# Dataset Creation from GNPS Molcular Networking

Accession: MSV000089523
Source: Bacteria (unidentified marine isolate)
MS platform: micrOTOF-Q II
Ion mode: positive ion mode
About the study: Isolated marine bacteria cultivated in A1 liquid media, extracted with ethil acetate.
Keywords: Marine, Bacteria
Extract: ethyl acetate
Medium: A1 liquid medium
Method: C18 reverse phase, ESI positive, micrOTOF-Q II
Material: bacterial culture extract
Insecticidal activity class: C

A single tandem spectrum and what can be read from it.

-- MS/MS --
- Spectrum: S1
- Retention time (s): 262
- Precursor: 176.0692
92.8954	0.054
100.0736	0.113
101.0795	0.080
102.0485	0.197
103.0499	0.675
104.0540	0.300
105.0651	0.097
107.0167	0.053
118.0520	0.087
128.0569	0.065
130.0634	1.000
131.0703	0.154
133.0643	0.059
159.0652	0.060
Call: Ion formula C10H10NO2+; adduct and structure open. This scan alone may not settle the call. Some main peaks are unassigned, so the spectrum may be mixed.
